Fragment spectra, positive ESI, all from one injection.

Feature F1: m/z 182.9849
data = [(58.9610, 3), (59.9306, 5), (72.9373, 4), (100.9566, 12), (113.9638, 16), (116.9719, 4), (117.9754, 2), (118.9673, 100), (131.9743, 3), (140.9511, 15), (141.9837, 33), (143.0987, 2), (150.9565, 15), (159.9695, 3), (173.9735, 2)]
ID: Likely inorganic or metal-containing ion. tR 5.2 min.

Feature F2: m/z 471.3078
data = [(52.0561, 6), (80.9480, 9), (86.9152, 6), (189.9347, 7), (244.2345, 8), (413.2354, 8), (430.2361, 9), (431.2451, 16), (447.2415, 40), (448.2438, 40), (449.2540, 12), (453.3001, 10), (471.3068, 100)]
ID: Ion formula probably C27H44NaO5+. This scan alone may not settle the call. Some main peaks are unassigned, so the spectrum may be mixed. tR 5.2 min.

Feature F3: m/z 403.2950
data = [(56.9360, 6), (67.0546, 8, "C5H7+"), (72.0811, 10, "C4H10N+"), (74.0728, 5), (81.0700, 14, "C6H9+"), (90.9309, 6), (95.0851, 7, "C7H11+"), (109.1009, 6, "C8H13+"), (114.0915, 31, "C6H12NO+"), (118.9635, 5), (131.1175, 10, "C6H15N2O+"), (147.0799, 25, "C10H11O+"), (163.0756, 8, "C10H11O2+"), (175.0760, 13, "C11H11O2+"), (202.0720, 7), (203.1057, 10, "C13H15O2+"), (210.8375, 7), (245.1910, 7, "C17H25O+ (loss of C7H14N2O2)"), (273.1851, 27, "C18H25O2+ (loss of C6H14N2O)"), (344.2581, 26, "C22H34NO2+ (loss of C2H5NO)"), (395.7539, 6), (403.2965, 100, "C24H39N2O3+ precursor")]
ID: Ion formula probably C24H39N2O3+. tR 5.3 min.

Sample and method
Organism or sample type: Rattus norvegicus
Mass spectrometer: Q Exactive
Preparation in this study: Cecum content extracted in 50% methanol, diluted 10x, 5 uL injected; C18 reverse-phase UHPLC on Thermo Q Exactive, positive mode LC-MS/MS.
Setting: site NY
Method: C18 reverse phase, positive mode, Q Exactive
Material: cecum
Extract: 50% MeOH
Data set: CMI - SEED - Cecum Metabolomics
Repository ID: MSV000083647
